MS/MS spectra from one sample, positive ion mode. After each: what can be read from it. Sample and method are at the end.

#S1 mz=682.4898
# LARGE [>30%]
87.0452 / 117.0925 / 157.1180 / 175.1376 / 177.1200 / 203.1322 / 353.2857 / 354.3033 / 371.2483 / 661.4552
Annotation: By mass alone: 117.0925 C6H13O2+, 87.0452 C4H7O2+. Observed at 545 s.

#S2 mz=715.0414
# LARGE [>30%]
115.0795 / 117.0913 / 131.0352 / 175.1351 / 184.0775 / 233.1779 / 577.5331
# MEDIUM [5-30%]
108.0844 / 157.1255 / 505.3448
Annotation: Unassigned. Observed at 546 s.

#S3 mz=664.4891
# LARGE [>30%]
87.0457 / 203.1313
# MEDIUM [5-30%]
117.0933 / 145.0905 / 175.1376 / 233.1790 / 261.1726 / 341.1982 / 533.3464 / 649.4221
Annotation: By mass alone: 87.0457 C4H7O2+. Observed at 553 s.

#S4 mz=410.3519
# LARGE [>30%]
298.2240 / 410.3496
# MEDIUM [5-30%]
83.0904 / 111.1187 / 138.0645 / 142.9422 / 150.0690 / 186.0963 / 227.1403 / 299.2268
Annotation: Unknown. Observed at 560 s.

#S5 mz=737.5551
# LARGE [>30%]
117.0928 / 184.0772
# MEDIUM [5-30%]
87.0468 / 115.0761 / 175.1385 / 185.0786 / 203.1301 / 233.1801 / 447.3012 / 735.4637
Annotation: Tentatively the lipid SM 37:5;O2 (C42H77N2O6P, [M+H]+). Estimated probability 0.58. Observed at 562 s.
Assigned peaks: 184.0772 = C12H10NO+ | 115.0761 = C6H11O2+

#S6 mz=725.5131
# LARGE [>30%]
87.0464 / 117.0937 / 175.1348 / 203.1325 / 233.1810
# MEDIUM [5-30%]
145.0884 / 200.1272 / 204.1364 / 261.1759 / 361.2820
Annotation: Unassigned. Observed at 568 s.

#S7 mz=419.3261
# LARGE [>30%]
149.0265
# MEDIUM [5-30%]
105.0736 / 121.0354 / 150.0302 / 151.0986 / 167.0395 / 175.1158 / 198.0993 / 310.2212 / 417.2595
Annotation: No annotation. Observed at 569 s.

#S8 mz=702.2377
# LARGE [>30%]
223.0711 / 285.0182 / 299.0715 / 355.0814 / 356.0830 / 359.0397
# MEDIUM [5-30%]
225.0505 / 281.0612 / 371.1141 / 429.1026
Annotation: Ranked ion formulas (unconfirmed): C27H45NO18P+ (score 0.17, explains 100%). Observed at 569 s.

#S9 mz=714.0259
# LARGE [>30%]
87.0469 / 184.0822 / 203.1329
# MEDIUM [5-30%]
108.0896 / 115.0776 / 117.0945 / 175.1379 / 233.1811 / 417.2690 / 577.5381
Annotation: No annotation. Observed at 570 s.

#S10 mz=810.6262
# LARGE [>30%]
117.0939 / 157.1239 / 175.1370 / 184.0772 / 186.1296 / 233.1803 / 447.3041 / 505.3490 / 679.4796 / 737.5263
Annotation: By mass alone: 157.1239 C9H17O2+. Observed at 578 s.

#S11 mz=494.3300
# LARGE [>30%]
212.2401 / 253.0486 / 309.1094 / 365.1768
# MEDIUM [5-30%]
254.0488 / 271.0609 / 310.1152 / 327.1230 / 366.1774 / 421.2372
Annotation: Unknown. Observed at 583 s.

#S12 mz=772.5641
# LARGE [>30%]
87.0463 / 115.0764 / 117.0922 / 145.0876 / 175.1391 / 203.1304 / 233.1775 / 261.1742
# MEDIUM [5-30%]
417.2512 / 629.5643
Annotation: Not annotated. Observed at 586 s.

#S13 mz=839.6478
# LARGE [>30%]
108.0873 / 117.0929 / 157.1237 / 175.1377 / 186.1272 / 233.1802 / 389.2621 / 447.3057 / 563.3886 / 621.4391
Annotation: By mass alone: 157.1237 C9H17O2+. Observed at 591 s.

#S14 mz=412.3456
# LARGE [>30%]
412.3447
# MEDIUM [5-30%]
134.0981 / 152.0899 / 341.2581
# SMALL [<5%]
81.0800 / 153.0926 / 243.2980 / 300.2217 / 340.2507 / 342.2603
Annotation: Ranked ion formulas (unconfirmed): C24H46NO4+ (score 0.33, explains 53%). Observed at 592 s.

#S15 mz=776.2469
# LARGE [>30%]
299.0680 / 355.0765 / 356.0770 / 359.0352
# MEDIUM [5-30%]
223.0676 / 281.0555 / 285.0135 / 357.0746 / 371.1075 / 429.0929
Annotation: Likely siloxane background ion. Estimated probability 0.95. Observed at 595 s.

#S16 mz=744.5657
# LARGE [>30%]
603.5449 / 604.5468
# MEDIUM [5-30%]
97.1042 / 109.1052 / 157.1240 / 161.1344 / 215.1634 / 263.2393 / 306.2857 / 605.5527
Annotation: Neutral losses: C2H8NO4P to 603.5449. By mass alone: 157.1240 C9H17O2+. Observed at 596 s.

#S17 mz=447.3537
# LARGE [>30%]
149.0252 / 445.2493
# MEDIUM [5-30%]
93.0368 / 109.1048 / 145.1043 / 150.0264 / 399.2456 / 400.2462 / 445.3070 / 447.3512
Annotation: Unassigned. Observed at 596 s.

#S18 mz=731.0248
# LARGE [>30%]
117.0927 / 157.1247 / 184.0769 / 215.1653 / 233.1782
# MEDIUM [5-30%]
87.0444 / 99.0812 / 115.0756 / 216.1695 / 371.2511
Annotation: By mass alone: 117.0927 C6H13O2+, 87.0444 C4H7O2+. Observed at 598 s.

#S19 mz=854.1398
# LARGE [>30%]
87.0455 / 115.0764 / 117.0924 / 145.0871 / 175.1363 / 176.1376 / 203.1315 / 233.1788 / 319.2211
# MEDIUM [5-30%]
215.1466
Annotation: By mass alone: 117.0924 C6H13O2+, 87.0455 C4H7O2+. Observed at 600 s.

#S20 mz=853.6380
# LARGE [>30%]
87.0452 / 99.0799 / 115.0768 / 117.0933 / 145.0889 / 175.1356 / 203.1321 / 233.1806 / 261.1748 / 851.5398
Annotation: By mass alone: 115.0768 C6H11O2+, 87.0452 C4H7O2+. Observed at 602 s.

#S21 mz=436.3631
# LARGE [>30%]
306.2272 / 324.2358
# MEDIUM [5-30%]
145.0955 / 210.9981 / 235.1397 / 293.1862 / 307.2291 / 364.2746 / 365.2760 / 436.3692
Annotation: By mass alone: 145.0955 C6H13N2O2+. Ranked ion formulas (unconfirmed): C23H50NO6+ (score 0.24, explains 46%). Observed at 610 s.

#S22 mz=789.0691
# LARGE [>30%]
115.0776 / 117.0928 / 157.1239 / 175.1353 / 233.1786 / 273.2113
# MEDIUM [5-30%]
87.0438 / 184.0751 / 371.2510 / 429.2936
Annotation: By mass alone: 157.1239 C9H17O2+, 87.0438 C4H7O2+. Observed at 615 s.

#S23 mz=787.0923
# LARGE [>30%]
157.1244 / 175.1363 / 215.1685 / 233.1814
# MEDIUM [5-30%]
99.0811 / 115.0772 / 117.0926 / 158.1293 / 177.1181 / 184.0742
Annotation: By mass alone: 117.0926 C6H13O2+. Observed at 617 s.

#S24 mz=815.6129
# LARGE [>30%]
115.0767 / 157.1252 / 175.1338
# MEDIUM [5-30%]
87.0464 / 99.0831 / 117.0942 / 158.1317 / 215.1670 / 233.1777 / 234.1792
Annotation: By mass alone: 115.0767 C6H11O2+. Observed at 626 s.

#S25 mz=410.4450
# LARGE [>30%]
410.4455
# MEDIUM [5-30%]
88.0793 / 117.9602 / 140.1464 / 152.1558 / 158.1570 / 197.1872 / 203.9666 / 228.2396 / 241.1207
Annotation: No confident match or formula. Observed at 628 s.

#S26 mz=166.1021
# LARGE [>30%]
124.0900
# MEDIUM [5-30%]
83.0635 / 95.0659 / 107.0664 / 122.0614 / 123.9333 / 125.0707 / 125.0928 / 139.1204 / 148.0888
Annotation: Neutral losses: C2H2O to 124.0900. Observed at 646 s.

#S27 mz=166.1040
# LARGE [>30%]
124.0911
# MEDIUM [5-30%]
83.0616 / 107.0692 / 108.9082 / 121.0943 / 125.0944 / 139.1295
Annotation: Unassigned. Observed at 677 s.

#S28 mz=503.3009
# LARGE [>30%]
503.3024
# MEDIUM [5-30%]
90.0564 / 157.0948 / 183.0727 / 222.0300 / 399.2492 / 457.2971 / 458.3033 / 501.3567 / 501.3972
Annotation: Neutral losses: CH2O2 to 457.2971. By mass alone: 90.0564 C3H8NO2+. Observed at 701 s.

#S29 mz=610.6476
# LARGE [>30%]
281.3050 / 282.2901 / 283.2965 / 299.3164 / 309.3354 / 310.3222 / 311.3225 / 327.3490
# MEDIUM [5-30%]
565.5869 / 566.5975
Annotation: Neutral losses: C2H7N to 565.5869. Ranked ion formulas (unconfirmed): C40H84NO2+ (score 0.64, explains 72%). Under C40H84NO2+: fragment formulas: 565.5869 C38H77O2+, 283.2965 C19H39O+. Observed at 729 s.

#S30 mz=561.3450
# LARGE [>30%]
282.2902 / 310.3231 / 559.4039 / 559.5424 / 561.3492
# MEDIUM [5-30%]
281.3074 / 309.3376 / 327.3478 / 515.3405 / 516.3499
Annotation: Neutral losses: CH2O2 to 515.3405. Observed at 739 s.

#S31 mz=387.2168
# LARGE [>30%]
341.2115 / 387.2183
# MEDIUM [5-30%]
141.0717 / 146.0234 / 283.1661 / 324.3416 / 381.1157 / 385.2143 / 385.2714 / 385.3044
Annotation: Ion formula probably C23H31O5+. Observed at 771 s.

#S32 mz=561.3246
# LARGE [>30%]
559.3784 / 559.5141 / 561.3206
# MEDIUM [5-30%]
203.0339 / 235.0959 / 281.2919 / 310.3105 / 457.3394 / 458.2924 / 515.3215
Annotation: Neutral losses: CH2O2 to 515.3215. Observed at 779 s.

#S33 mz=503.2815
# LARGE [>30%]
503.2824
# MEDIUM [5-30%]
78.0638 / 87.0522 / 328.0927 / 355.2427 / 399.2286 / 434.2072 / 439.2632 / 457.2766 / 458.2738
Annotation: Neutral losses: CH2O2 to 457.2766, CH2O2 + H2O to 439.2632. Observed at 800 s.

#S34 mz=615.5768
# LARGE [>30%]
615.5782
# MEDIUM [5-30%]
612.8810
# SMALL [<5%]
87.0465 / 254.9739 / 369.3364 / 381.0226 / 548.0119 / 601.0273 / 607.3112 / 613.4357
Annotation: Ion formula C38H76N2NaO2+; adduct and structure open. Another ion of the same compound would help confirm this. Observed at 810 s.

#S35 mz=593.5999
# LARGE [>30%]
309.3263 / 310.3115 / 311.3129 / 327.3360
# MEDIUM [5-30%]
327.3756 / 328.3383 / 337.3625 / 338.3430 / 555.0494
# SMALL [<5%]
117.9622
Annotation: Likely CCCCCCCCCCCCCCCCCC(=O)NCCNC(=O)CCCCCCCCCCCCCCCCC or a close isomer (C38H76N2O2, [M+H]+). Estimated probability 0.71. Observed at 813 s.
Assigned peaks: 338.3430 = C22H44NO+ | 327.3756 = C21H47N2+ | 327.3360 = C20H43N2O+ | 310.3115 = C20H40NO+ | 309.3263 = C20H41N2+
Possible structures for C38H76N2O2 [M+H]+ (probability): 0.71 CCCCCCCCCCCCCCCCCC(=O)NCCNC(=O)CCCCCCCCCCCCCCCCC | 0.29 other

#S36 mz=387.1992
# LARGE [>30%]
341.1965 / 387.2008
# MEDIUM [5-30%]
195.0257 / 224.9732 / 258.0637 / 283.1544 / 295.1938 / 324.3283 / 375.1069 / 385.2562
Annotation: Unassigned. Observed at 837 s.

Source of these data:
Mass spectrometer: maXis
Run type: blank
Method: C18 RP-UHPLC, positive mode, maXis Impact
Project: Breast Milk metabolomics - Solvent Screen - take 2
